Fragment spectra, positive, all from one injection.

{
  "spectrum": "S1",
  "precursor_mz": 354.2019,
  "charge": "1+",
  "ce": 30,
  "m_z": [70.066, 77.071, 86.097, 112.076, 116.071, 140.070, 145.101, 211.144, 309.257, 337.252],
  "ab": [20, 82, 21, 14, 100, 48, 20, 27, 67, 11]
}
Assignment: Peaks explained: 211.144 C11H19N2O2+, 140.070 C7H10NO2+, 116.071 C5H10NO2+, 77.071 C2H9N2O+. C17H28N3O5+; most likely C17H27N3O5 as [M+H]+. No structure assigned. Confidence 0.79. RT 3.8 min.

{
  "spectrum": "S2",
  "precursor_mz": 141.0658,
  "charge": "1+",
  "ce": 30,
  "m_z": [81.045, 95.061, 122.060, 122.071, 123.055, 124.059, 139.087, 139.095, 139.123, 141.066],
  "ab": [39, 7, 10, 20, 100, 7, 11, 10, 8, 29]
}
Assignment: Precursor loses H2O to 123.055, C2H4O2 to 81.045. C6H9N2O2+; most likely C6H8N2O2 as [M+H]+. No structure assigned. A better scan would help confirm this. Confidence 0.83. RT 3.8 min.
Structure candidates for C6H8N2O2 [M+H]+, most likely first: imidazole propionate, O=C(O)CCc1c[nH]cn1: 0.23; 3-(1H-imidazol-2-yl)propanoic acid, O=C(O)CCc1ncc[nH]1: 0.04; none of these: 0.73

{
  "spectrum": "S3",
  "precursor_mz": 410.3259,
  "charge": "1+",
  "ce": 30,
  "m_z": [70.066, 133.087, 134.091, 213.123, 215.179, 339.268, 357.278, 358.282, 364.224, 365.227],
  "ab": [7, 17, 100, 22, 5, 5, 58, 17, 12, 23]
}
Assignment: Main product ions: 357.278 C24H37O2+, 339.268 C24H35O+. Tentative composition C24H44NO4+. Much of the strong signal is not assigned to this ion. RT 3.8 min.

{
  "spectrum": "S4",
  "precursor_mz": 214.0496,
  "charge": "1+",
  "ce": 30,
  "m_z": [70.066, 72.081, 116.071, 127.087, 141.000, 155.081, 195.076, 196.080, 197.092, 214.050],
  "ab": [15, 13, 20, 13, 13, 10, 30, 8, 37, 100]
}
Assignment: Low-mass fragments fit 116.071 C5H10NO2+, 72.081 C4H10N+, 70.066 C4H8N+. Often a marker: 70.066 (proline immonium); isomers are possible. No confident formula. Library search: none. RT 3.8 min.

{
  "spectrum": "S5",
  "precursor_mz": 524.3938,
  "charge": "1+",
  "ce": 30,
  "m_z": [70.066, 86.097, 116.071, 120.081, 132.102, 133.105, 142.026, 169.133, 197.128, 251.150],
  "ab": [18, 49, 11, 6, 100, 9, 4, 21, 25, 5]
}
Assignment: Low-mass fragments fit 120.081 C8H10N+, 116.071 C5H10NO2+, 86.097 C5H12N+, 70.066 C4H8N+. Often a marker: 70.066 (proline immonium); isomers are possible. No confident formula. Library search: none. RT 3.8 min.

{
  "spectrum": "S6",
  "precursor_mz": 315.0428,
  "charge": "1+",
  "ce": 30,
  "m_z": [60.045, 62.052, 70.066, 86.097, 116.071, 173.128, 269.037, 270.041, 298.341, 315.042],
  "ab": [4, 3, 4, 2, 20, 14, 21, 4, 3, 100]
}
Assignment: Precursor loses CH2O2 to 269.037. Low-mass fragments fit 86.097 C5H12N+, 70.066 C4H8N+, 60.045 C2H6NO+. Often a marker: 70.066 (proline immonium); isomers are possible. No confident formula. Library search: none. RT 3.8 min.

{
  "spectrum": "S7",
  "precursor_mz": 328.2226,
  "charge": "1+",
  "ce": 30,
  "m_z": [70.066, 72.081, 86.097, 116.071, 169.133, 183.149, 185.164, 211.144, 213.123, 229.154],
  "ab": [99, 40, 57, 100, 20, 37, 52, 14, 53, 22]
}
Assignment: C16H30N3O4+; most likely C16H29N3O4 as [M+H]+. No structure assigned. Class: Carboxylic acids and derivatives. Confidence 0.95. RT 3.8 min.
Structure candidates for C16H29N3O4 [M+H]+, most likely first: Val-Leu-Pro, CC(C)CC(NC(=O)C(N)C(C)C)C(=O)N1CCCC1C(=O)O: 0.10; Val-Ile-Pro, CCC(C)C(NC(=O)C(N)C(C)C)C(=O)N1CCCC1C(=O)O: 0.04; none of these: 0.86

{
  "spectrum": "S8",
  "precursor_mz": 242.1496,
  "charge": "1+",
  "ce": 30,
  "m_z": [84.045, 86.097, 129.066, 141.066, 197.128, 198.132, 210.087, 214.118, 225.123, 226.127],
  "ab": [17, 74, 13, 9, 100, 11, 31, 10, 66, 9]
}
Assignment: Precursor loses NH3 to 225.123, C2H4 to 214.118, CH3NO to 197.128. Tentatively CC(C)CC1NC(=O)C(CCC(N)=O)NC1=O or a related isomer (C11H19N3O3, [M+H]+). Class: Carboxylic acids and derivatives. Confidence 0.61. RT 3.9 min.
Structure candidates for C11H19N3O3 [M+H]+, most likely first: CC(C)CC1NC(=O)C(CCC(N)=O)NC1=O: 0.61; 3-(5-butan-2-yl-3,6-dioxopiperazin-2-yl)propanamide, CCC(C)C1NC(=O)C(CCC(N)=O)NC1=O (in silico): 0.03; none of these: 0.36

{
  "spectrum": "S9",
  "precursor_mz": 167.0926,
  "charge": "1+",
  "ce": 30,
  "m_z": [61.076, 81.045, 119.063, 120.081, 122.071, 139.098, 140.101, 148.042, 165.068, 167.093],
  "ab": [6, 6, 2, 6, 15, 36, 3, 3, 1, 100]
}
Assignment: Precursor loses CO to 139.098, CH3NO to 122.071. Fragment formulas: 139.098 C6H11N4+, 122.071 C6H8N3+, 81.045 C4H5N2+. C7H11N4O+; most likely C7H10N4O as [M+H]+. No structure assigned. Confidence 0.86. RT 3.9 min.
Structure candidates for C7H10N4O [M+H]+, most likely first: 4-amino-5-formamidomethyl-2-methylpyrimidine, Cc1ncc(CNC=O)c(N)n1: 0.30; none of these: 0.70

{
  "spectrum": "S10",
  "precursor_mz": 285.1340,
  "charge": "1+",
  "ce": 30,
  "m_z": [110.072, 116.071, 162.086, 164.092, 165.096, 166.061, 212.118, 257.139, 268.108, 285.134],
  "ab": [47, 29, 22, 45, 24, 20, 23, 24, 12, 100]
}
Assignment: Precursor loses NH3 to 268.108, CO to 257.139. Tentatively CYCLO(-HIS-PHE), O=C1NC(Cc2cnc[nH]2)C(=O)NC1Cc1ccccc1 or a related isomer (C15H16N4O2, [M+H]+). Class: Carboxylic acids and derivatives. A better scan would help confirm this. Confidence 0.57. RT 3.9 min.
Structure candidates for C15H16N4O2 [M+H]+, most likely first: CYCLO(-HIS-PHE), O=C1NC(Cc2cnc[nH]2)C(=O)NC1Cc1ccccc1: 0.57; none of these: 0.43

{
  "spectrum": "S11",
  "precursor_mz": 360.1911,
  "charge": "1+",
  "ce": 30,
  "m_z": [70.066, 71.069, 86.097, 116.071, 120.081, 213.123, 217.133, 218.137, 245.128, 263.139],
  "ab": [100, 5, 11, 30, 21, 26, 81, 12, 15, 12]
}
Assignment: Likely Phe-Pro-Pro, NC(Cc1ccccc1)C(=O)N1CCCC1C(=O)N1CCCC1C(=O)O or a close isomer (C19H25N3O4, [M+H]+). Class: Polypeptides. Confidence 0.73. RT 3.9 min.
Structure candidates for C19H25N3O4 [M+H]+, most likely first: Phe-Pro-Pro, NC(Cc1ccccc1)C(=O)N1CCCC1C(=O)N1CCCC1C(=O)O: 0.73; none of these: 0.27

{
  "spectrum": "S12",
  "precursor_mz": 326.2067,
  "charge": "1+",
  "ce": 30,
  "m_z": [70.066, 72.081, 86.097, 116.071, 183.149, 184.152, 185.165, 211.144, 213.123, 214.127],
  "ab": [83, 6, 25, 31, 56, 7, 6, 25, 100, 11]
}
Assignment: Tentatively Ile-Pro-Pro, CCC(C)C(N)C(=O)N1CCCC1C(=O)N1CCCC1C(=O)O or a related isomer (C16H27N3O4, [M+H]+). Class: Polypeptides. Confidence 0.52. RT 3.9 min.
Structure candidates for C16H27N3O4 [M+H]+, most likely first: Ile-Pro-Pro, CCC(C)C(N)C(=O)N1CCCC1C(=O)N1CCCC1C(=O)O: 0.42; Leu-Pro-Pro, CC(C)CC(N)C(=O)N1CCCC1C(=O)N1CCCC1C(=O)O: 0.13; none of these: 0.45

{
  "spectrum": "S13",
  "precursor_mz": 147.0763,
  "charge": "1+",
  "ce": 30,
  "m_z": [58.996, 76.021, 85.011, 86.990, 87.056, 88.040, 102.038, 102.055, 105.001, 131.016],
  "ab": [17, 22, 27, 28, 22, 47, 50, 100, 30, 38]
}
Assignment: Precursor loses CH3NO to 102.055, C2H4O2 to 87.056. C5H11N2O3+; most likely C5H10N2O3 as [M+H]+. No structure assigned. RT 3.9 min.

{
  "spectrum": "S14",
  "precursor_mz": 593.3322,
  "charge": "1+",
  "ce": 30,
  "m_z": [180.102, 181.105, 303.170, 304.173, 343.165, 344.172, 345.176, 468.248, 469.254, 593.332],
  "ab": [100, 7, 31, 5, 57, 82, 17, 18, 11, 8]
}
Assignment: Peaks explained: 343.165 C19H23N2O4+, 303.170 C17H23N2O3+, 180.102 C10H14NO2+. Tentatively Urobilinogen, CCC1=C(C)C(Cc2[nH]c(Cc3[nH]c(CC4NC(=O)C(C)=C4CC)c(C)c3CCC(=O)O)c(CCC(=O)O)c2C)NC1=O or a related isomer (C33H44N4O6, [M+H]+). Class: Tetrapyrroles and derivatives. Confidence 0.51. RT 3.9 min.
Structure candidates for C33H44N4O6 [M+H]+, most likely first: Urobilinogen, CCC1=C(C)C(Cc2[nH]c(Cc3[nH]c(CC4NC(=O)C(C)=C4CC)c(C)c3CCC(=O)O)c(CCC(=O)O)c2C)NC1=O: 0.37; CCC1=C(C)C(Cc2[nH]c(Cc3[nH]c(CC4NC(=O)C(CC)=C4C)c(C)c3CCC(=O)O)c(CCC(=O)O)c2C)NC1=O: 0.06; none of these: 0.57

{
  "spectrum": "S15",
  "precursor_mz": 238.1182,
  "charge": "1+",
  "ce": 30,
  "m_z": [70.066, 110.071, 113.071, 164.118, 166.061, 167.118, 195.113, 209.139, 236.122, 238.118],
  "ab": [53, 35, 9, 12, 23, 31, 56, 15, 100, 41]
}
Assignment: Precursor loses HNCO to 195.113, C2H2O3 to 164.118. Ion formula C11H16N3O3+; adduct and structure open. This ion alone may not settle the call. Confidence 0.98. RT 3.9 min.

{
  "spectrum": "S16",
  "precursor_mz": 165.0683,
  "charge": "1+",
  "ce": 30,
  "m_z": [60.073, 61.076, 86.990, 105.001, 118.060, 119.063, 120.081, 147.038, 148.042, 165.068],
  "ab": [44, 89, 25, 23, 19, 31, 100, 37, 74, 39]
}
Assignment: Precursor loses NH3 to 148.042, CH2O2 to 119.063. Tentative composition C5H13N2O2S+. This ion alone may not settle the call. RT 3.9 min.

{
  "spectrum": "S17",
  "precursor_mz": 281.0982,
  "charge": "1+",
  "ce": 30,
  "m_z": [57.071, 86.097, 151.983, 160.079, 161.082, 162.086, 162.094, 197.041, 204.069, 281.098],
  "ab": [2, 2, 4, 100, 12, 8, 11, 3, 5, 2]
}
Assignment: Candidate ion formulas, none certain: C10H21N2O3S2+ (72% of fragment height). Top candidate: [M+H]+ of C10H20N2O3S2. If C10H21N2O3S2+: assigned ions: 204.069 C8H14NO3S+, 162.094 C7H16NOS+, 160.079 C7H14NOS+. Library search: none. RT 3.9 min.

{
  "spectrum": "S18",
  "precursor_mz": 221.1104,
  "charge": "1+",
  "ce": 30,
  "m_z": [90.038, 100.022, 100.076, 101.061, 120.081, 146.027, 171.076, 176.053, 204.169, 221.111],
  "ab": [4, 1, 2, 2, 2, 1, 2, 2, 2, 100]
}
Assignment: Precursor loses C2H7N to 176.053. Tentatively Xylazine, Cc1cccc(C)c1NC1=NCCCS1 (C12H16N2S, [M+H]+). RT 3.9 min.

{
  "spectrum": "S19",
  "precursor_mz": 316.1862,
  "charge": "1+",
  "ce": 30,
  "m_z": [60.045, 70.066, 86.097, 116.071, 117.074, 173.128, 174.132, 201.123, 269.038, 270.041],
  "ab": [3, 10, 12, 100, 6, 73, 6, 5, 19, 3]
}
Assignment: C14H26N3O5+; most likely C14H25N3O5 as [M+H]+. No structure assigned. Class: Carboxylic acids and derivatives. Confidence 0.98. RT 3.9 min.
Structure candidates for C14H25N3O5 [M+H]+, most likely first: Ser-Ile-Pro, CCC(C)C(NC(=O)C(N)CO)C(=O)N1CCCC1C(=O)O: 0.22; Ser-Leu-Pro, CC(C)CC(NC(=O)C(N)CO)C(=O)N1CCCC1C(=O)O: 0.17; none of these: 0.61

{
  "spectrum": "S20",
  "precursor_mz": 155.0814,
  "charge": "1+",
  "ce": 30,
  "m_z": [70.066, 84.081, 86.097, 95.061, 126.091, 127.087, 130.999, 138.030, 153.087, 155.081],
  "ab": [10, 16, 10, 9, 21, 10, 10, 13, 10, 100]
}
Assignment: Precursor loses CO to 127.087, C2H4O2 to 95.061. C7H11N2O2+; most likely C7H10N2O2 as [M+H]+. No structure assigned. RT 3.9 min.

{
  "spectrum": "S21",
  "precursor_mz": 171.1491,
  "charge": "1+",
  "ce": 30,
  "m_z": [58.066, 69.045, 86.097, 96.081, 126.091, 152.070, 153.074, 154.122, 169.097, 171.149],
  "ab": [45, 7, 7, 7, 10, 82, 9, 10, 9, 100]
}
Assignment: Precursor loses NH3 to 154.122, C2H7N to 126.091. Tentative composition C9H19N2O+. RT 4.0 min.

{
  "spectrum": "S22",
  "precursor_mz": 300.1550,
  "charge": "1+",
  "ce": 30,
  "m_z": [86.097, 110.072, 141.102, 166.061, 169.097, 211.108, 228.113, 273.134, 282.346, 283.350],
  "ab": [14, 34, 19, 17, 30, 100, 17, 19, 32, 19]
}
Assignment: Tentative composition C13H22N3O5+. This ion alone may not settle the call. Confidence 0.66. RT 4.0 min.

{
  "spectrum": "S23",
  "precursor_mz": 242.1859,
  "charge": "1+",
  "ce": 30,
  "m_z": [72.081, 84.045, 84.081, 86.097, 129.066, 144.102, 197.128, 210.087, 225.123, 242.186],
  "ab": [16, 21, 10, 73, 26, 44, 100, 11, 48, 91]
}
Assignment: Precursor loses C2H7N to 197.128. Tentative composition C12H24N3O2+. The call may need more than this one scan. Confidence 0.71. The spectrum may be mixed. RT 4.0 min.

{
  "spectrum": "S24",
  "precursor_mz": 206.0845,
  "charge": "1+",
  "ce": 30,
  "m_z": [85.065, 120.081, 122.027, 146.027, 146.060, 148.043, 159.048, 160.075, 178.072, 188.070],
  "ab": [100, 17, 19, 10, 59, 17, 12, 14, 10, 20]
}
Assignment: Fragments: 159.048 C7H11O2S+, 148.043 C5H10NO2S+, 146.027 C5H8NO2S+, 122.027 C3H8NO2S+, 120.081 C8H10N+, 85.065 C5H9O+. Tentatively CC(=O)CC(C)NC(CS)C(=O)O (C8H15NO3S, [M+H]+). Class: Carboxylic acids and derivatives. Confidence 0.55. RT 4.0 min.
Structure candidates for C8H15NO3S [M+H]+, most likely first: CC(=O)CC(C)NC(CS)C(=O)O: 0.55; none of these: 0.45

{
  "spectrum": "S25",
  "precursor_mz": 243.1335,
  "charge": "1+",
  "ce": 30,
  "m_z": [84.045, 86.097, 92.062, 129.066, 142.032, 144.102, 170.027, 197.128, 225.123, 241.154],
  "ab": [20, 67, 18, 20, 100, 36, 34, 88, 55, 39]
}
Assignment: Precursor loses H2O to 225.123, CH2O2 to 197.128. C11H19N2O4+; most likely C11H18N2O4 as [M+H]+. No structure assigned. Confidence 0.97. RT 4.0 min.

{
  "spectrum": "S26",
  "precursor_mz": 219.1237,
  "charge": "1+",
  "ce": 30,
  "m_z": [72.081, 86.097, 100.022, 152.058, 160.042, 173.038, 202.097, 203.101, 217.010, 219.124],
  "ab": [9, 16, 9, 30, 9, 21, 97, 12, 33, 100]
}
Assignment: Precursor loses NH3 to 202.097. Tentative composition C11H15N4O+. The call may need more than this one scan. Confidence 0.61. RT 4.0 min.

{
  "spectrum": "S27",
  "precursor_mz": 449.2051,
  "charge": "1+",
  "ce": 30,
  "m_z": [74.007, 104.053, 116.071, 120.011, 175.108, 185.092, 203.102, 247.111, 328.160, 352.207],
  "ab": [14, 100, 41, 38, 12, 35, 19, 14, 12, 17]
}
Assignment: Low-mass fragments fit 116.071 C5H10NO2+. No confident formula. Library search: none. RT 4.0 min.

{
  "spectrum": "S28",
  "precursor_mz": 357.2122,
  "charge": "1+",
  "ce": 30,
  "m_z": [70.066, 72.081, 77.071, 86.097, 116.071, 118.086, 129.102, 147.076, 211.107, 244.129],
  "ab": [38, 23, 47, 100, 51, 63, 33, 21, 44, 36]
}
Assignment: Main product ions: 118.086 C5H12NO2+, 116.071 C5H10NO2+, 86.097 C5H12N+, 77.071 C2H9N2O+. Tentatively Gln-Leu-Pro, CC(C)CC(NC(=O)C(N)CCC(N)=O)C(=O)N1CCCC1C(=O)O or a related isomer (C16H28N4O5, [M+H]+). Class: Carboxylic acids and derivatives. Confidence 0.50. RT 4.0 min.

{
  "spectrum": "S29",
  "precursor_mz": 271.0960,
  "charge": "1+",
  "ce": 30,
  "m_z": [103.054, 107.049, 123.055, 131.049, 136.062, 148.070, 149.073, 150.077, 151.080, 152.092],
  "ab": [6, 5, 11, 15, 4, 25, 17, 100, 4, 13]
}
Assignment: Low-mass fragments fit 107.049 C7H7O+, 103.054 C8H7+. No confident formula. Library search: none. RT 4.0 min.

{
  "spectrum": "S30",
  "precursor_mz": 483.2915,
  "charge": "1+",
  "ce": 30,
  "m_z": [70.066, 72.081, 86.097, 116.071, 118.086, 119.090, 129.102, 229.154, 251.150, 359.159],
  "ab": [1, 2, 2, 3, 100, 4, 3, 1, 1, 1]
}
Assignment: Tentative composition C22H39N6O6+. This ion alone may not settle the call. Confidence 0.57. RT 4.0 min.

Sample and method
Source: Mus musculus gut microbiota
Acquired on: Thermo Q Exactive Orbitrap
Run details: material: culture medium of fecal microbiota; dose: 4 g/L; treatment: 13C-inulin; time: 24 h; method: HILIC positive mode; matrix: Media
Dataset: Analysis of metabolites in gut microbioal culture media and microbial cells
